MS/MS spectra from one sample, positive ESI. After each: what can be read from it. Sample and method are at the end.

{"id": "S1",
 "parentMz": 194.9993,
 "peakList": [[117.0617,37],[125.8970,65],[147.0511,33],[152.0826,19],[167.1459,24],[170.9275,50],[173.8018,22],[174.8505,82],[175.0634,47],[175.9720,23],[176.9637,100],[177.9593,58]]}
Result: Likely inorganic or metal-containing ion. RT = 3.4 min

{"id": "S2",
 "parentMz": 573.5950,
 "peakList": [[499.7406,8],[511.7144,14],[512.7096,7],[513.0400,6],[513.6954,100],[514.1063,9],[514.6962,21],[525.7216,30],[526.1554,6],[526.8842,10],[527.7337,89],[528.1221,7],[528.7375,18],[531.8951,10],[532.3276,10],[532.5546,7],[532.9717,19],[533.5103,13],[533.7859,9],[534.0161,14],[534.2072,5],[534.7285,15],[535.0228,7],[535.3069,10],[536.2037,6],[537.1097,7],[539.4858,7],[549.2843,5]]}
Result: Likely inorganic or metal-containing ion. RT = 18.7 min

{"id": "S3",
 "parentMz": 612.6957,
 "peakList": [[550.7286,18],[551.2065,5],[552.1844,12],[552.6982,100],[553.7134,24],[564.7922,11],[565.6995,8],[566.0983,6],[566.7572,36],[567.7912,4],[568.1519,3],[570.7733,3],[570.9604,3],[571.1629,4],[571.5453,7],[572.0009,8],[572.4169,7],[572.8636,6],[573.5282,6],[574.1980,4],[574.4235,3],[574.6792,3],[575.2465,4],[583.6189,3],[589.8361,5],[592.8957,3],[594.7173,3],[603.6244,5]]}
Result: Likely inorganic or metal-containing ion. RT = 19.0 min

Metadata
Organism or sample type: Fungi
MS platform: amaZon X
Preparation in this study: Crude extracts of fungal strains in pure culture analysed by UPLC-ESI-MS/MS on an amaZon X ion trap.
Method: UPLC-ESI-MS/MS, amaZon X
Setting: root endosphere isolate
Material: crude extract of pure fungal culture
Title: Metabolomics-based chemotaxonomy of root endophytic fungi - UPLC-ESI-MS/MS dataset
Tags: Endophytes, Fungi
Accession: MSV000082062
